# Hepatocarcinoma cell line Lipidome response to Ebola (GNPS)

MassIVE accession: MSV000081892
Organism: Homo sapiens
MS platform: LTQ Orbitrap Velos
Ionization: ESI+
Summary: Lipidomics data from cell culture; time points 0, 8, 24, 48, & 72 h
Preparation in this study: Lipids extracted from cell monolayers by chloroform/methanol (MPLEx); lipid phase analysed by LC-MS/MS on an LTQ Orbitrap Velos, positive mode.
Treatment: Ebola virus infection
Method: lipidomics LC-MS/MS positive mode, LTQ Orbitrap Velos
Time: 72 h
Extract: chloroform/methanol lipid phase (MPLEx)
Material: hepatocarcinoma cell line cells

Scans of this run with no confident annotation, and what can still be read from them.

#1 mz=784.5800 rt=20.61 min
146.9820 ... 363;
184.0736 ... 999 <C5H15NO4P+>;
578.5232 ... 135;
579.5255 ... 45;
599.4999 ... 46;
600.5052 ... 301;
601.5081 ... 106;
724.4973 ... 206;
725.5026 ... 102;
784.5773 ... 66 <precursor>
Tentatively the lipid PC 36:3 (C44H82NO8P, [M+H]+). This scan alone may not settle the call.

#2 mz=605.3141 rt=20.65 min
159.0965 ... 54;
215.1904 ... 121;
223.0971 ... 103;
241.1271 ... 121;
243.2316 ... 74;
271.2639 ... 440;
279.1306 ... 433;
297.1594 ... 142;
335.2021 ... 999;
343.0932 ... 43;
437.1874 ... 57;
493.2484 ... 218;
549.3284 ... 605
The ion is C33H51O6P2+. This scan alone may not settle the call.

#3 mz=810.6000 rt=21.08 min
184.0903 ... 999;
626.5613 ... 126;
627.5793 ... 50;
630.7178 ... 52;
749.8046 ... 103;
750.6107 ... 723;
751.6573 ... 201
Tentative composition C46H85NO8P+.

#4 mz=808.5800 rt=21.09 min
146.9822 ... 580 <C2H5NaO4P+>;
184.0738 ... 58;
603.5359 ... 311 <C39H71O4+>;
625.5177 ... 999;
749.5107 ... 619 <C41H75NaO8P+ loss of C3H9N>;
808.5850 ... 371 <precursor>
Tentative composition C44H84NNaO8P+. Likely class: Glycerophospholipids.

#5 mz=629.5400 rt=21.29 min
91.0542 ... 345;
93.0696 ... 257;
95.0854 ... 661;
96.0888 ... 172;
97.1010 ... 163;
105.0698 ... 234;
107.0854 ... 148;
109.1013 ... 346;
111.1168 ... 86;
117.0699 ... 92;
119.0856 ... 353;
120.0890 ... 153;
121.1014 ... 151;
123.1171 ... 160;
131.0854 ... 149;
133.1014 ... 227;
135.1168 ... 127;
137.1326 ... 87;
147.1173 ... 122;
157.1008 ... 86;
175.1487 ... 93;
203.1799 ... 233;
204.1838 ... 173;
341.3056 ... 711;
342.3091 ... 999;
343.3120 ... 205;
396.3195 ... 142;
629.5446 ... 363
Tentative composition C41H71O4+. Likely class: Glycerolipids. What was isolated is the M+2 isotope of that ion.

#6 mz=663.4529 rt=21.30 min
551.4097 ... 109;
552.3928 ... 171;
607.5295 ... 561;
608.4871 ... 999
The ion is C42H64O4P+. This scan alone may not settle the call. Some main peaks are unassigned, so the spectrum may be mixed.

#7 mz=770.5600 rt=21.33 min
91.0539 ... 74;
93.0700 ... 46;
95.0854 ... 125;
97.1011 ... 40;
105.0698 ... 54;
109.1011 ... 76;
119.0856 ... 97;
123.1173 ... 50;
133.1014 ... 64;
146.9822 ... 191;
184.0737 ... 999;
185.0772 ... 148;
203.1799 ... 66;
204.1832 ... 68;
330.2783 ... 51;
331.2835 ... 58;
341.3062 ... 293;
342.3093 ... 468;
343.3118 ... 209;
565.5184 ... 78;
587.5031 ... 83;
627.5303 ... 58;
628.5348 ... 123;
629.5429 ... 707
Losses from the precursor: C2H8NO4P to 629.5429. Fragments with one fitting formula: 133.1014 C10H13+, 119.0856 C9H11+, 109.1011 C8H13+, 105.0698 C8H9+, 95.0854 C7H11+, 91.0539 C7H7+.

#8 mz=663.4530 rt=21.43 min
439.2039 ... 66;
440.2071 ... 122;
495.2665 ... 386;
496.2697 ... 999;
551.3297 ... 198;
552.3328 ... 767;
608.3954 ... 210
Likely Tris(2,4-di-tert-butylphenyl)phosphate, CC(C)(C)c1ccc(OP(=O)(Oc2ccc(C(C)(C)C)cc2C(C)(C)C)Oc2ccc(C(C)(C)C)cc2C(C)(C)C)c(C(C)(C)C)c1 (C42H63O4P, [M+H]+).
